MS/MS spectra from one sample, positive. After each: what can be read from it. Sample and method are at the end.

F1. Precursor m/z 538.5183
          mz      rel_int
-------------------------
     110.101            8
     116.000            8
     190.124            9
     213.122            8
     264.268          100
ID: Tentative composition C34H68NO3+. Confidence 0.52.
Peaks: 264.268 = C18H34N+

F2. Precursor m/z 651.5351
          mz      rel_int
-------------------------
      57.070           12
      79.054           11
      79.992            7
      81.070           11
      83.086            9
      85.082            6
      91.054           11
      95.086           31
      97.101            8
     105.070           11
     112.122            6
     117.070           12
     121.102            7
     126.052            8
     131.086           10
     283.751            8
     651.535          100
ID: Tentative formulas, best first: C43H71O4+ (score 0.75, explains 74%). If right, neutral C43H70O4, [M+H]+. Under C43H71O4+: main product ions: 131.086 C10H11+, 121.102 C9H13+, 117.070 C9H9+, 105.070 C8H9+, 97.101 C7H13+, 95.086 C7H11+, 91.054 C7H7+, 83.086 C6H11+, 81.070 C6H9+, 79.054 C6H7+, 57.070 C4H9+.

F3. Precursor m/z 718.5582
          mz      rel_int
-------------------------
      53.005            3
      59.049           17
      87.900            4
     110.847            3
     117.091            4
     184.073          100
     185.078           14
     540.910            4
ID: Likely the lipid SM 34:2;O3 (C39H77N2O7P, [M+H]+). The selected precursor is its M+1 isotope peak. Confidence 0.72.

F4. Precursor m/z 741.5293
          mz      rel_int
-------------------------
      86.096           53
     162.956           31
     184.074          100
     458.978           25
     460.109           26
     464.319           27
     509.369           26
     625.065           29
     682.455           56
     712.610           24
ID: Neutral losses: C3H9N to 682.455. By mass alone: 86.096 C5H12N+.

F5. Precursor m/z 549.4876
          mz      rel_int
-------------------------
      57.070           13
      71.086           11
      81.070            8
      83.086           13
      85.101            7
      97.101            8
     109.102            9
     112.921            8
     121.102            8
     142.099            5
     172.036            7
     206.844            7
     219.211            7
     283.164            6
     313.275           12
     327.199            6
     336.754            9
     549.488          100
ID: Likely formula C35H66O5 ([M+H-H2O]+, ion C35H65O4+). Class: Glycerolipids. This scan alone may not settle the call. Confidence 0.91.
Peaks: 57.070 = C4H9+; 71.086 = C5H11+; 81.070 = C6H9+; 83.086 = C6H11+; 85.101 = C6H13+; 97.101 = C7H13+; 109.102 = C8H13+; 121.102 = C9H13+; 219.211 = C16H27+; 313.275 = C19H37O3+; 549.488 = C35H65O4+ precursor

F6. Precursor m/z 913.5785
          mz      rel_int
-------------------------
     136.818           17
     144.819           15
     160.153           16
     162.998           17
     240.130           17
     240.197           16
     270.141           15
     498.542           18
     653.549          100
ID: Tentative composition C49H86O13P+. Another ion of the same compound would help confirm this. Some main peaks are unassigned, so the spectrum may be mixed.

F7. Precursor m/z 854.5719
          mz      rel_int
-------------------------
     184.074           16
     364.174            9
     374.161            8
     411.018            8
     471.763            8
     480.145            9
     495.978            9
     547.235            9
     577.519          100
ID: Likely the lipid PC 40:7 (C48H82NO8P, [M+Na]+). Another ion of the same compound would help confirm this. Confidence 0.86.

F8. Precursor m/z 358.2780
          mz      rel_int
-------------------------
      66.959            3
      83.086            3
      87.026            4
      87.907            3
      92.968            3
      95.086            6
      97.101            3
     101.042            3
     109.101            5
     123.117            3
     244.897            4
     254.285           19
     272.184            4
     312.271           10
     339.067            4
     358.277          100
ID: Tentative composition C20H40NO2S+. Confidence 0.82.
Peaks: 83.086 = C6H11+; 87.026 = C4H7S+; 95.086 = C7H11+; 97.101 = C7H13+; 101.042 = C5H9S+; 109.101 = C8H13+; 123.117 = C9H15+; 254.285 = C17H36N+ (loss of C3H4O2S); 312.271 = C19H38NS+ (loss of CH2O2); 358.277 = C20H40NO2S+ precursor

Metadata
Organism or sample type: Homo sapiens
Mass spectrometer: Thermo Q Exactive Orbitrap
Preparation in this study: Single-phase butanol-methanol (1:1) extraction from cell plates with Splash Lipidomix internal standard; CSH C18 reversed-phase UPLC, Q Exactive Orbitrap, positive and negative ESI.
Strain: LNCaP AI
Method: positive polarity, reversed-phase C18
Extract: butanol-methanol (1:1)
Material: LNCaP AI cells
This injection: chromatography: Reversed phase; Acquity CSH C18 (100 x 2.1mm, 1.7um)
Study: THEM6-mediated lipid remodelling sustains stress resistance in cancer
